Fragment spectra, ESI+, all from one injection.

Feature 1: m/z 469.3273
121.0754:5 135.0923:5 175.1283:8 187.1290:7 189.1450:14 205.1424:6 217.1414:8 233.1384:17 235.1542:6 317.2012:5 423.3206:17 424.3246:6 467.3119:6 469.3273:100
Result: Neutral losses: CH2O2 to 423.3206. No formula scored well. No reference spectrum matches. Retention time: 319 s.

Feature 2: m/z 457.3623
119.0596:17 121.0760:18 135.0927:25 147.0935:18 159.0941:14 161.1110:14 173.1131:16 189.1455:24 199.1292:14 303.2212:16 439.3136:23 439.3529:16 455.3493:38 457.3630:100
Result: Small ions: 121.0760 C7H9N2+. No formula scored well. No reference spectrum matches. Retention time: 320 s.

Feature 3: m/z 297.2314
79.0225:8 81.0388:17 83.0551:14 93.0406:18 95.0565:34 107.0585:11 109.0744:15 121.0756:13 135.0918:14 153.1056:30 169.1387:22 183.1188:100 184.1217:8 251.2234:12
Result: Small ions: 135.0918 C8H11N2+, 121.0756 C7H9N2+. No formula scored well. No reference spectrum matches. Retention time: 323 s.

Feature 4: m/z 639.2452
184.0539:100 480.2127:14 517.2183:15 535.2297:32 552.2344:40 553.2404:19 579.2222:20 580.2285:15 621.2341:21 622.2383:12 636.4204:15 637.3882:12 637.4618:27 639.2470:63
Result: Ion C35H35N4O8+, likely [M+H]+ of C35H34N4O8; structure open. Retention time: 336 s.

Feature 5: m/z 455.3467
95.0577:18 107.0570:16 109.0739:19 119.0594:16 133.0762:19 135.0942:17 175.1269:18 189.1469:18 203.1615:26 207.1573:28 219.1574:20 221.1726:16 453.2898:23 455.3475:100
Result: Small ions: 133.0762 C8H9N2+. No formula scored well. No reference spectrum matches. Retention time: 338 s.

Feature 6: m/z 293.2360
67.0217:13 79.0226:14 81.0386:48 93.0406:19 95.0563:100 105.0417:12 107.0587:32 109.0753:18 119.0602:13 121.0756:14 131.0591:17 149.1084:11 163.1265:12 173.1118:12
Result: No formula scored well. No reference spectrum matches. Retention time: 339 s.

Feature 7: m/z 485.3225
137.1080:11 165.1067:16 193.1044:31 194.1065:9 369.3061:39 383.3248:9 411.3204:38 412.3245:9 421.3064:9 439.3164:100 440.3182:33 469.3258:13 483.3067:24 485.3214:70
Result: Neutral losses: CH2O2 to 439.3164, C2H2O3 to 411.3204. No formula scored well. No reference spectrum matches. Retention time: 341 s.

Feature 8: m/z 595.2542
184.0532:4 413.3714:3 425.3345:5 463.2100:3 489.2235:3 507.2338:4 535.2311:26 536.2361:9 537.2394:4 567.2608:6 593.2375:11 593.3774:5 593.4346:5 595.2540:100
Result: Best ion formula, uncertain: C31H40NaO10+. This scan alone may not settle the call. Retention time: 343 s.

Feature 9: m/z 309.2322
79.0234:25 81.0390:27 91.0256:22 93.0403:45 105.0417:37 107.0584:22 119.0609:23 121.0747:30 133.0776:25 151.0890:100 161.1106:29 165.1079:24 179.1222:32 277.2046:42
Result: Neutral losses: CH4O to 277.2046. No formula scored well. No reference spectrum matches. Retention time: 347 s.

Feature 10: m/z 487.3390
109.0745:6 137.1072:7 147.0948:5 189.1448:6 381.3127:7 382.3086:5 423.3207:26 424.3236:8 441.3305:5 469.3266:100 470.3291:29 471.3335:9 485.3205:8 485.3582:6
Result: Neutral losses: H2O to 469.3266. Tentative formulas, best first: C25H47N2O7+, score 0.80. Top candidate: [M+H]+ of C25H46N2O7. Under C25H47N2O7+: assigned ions: 469.3266 C25H45N2O6+, 423.3207 C24H43N2O4+, 137.1072 C8H13N2+. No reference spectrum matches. Retention time: 351 s.

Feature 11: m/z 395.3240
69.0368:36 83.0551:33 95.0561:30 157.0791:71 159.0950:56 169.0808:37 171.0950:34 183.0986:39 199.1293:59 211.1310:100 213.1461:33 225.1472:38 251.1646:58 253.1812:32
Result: No formula scored well. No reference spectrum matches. Retention time: 352 s.

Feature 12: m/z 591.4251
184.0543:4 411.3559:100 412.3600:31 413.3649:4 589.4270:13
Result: Best ion formula, uncertain: C35H59O7+. This scan alone may not settle the call. Some main peaks are unassigned, so the spectrum may be mixed. Retention time: 360 s.

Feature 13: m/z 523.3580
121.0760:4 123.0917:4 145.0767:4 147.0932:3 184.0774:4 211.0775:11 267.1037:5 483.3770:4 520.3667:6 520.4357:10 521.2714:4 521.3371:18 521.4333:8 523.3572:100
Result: Small ions: 123.0917 C7H11N2+, 121.0760 C7H9N2+. No formula scored well. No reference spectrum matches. Retention time: 379 s.

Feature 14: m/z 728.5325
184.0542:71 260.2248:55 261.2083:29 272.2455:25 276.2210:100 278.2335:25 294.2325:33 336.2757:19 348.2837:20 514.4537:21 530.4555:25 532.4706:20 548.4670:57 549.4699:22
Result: Neutral losses: C6H12O6 to 548.4670. No formula scored well. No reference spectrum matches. Retention time: 380 s.

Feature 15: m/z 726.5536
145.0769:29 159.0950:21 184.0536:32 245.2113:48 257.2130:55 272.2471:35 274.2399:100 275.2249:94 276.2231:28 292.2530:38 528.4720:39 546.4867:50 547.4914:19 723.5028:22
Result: No formula scored well. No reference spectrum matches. Retention time: 385 s.

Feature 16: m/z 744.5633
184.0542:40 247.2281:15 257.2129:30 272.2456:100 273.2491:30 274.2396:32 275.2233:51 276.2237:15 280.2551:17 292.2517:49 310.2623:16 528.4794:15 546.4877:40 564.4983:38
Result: Best ion formula, uncertain: C41H78NO10+. Retention time: 385 s.

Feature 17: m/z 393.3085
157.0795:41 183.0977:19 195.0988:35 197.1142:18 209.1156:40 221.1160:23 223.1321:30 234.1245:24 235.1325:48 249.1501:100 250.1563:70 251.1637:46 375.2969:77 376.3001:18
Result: Neutral losses: H2O to 375.2969. No formula scored well. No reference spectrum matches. Retention time: 386 s.

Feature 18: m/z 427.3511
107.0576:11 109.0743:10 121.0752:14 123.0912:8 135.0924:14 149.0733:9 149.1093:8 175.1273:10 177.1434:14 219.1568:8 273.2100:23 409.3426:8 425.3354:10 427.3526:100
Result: No formula scored well. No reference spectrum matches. Retention time: 389 s.

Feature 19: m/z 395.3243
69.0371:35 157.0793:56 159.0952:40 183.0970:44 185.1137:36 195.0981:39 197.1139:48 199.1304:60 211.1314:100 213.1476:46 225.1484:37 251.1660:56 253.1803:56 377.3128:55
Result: Neutral losses: H2O to 377.3128. No formula scored well. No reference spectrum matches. Retention time: 393 s.

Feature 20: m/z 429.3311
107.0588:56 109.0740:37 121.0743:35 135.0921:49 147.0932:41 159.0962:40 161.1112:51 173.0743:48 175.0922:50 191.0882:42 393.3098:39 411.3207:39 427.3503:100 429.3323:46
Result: Neutral losses: H2O to 411.3207, 2 H2O to 393.3098. Small ions: 135.0921 C8H11N2+. No formula scored well. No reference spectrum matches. Retention time: 393 s.

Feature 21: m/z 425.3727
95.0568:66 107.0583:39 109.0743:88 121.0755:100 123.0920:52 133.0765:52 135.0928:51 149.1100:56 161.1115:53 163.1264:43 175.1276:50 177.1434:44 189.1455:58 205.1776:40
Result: Small ions: 133.0765 C8H9N2+, 123.0920 C7H11N2+. No formula scored well. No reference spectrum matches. Retention time: 402 s.

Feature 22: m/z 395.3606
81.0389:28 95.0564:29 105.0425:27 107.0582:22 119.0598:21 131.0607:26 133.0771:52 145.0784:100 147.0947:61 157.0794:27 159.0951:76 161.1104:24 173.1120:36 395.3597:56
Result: Small ions: 131.0607 C8H7N2+. No formula scored well. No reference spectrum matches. Retention time: 410 s.

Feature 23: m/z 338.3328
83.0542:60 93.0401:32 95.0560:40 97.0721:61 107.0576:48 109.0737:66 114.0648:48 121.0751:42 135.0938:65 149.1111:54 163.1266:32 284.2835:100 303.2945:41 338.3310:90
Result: Neutral losses: H2O + NH3 to 303.2945. No formula scored well. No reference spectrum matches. Retention time: 410 s.

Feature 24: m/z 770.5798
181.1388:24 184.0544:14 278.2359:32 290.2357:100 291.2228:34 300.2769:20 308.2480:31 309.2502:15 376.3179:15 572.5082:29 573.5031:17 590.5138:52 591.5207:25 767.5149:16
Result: Neutral losses: C6H12O6 to 590.5138. No formula scored well. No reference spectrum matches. Retention time: 419 s.

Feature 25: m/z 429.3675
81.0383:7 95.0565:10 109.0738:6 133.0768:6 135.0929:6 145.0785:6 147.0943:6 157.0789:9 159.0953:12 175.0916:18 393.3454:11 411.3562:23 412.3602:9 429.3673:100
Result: Neutral losses: H2O to 411.3562, 2 H2O to 393.3454. No formula scored well. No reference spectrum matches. Retention time: 420 s.

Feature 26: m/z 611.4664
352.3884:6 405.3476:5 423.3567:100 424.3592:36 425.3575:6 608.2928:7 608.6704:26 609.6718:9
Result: Best ion formula, uncertain: C39H63O5+. The call may need more than this one scan. Some main peaks are unassigned, so the spectrum may be mixed. Retention time: 424 s.

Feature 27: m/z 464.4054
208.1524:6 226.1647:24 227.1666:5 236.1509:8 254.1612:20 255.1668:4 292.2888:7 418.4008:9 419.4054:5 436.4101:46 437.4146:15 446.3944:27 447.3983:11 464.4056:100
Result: Neutral losses: H2O to 446.3944, CO to 436.4101. No formula scored well. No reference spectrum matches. Retention time: 430 s.

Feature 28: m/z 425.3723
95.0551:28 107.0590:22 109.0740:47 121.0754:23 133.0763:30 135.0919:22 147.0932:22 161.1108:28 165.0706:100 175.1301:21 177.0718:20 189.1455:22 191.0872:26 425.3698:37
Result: Small ions: 135.0919 C8H11N2+, 133.0763 C8H9N2+. No formula scored well. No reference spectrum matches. Retention time: 440 s.

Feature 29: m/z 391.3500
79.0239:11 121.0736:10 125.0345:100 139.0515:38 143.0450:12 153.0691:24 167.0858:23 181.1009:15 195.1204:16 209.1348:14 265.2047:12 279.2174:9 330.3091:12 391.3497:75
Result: Small ions: 167.0858 C13H11+, 143.0450 C5H7N2O3+, 125.0345 C5H5N2O2+. No formula scored well. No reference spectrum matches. Retention time: 445 s.

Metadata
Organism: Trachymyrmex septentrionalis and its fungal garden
MS platform: impact HD
Latitude and longitude as deposited: 39.87 N, 74.53 W
Material: fungus garden
Extract: dichloromethane:methanol 2:1
Data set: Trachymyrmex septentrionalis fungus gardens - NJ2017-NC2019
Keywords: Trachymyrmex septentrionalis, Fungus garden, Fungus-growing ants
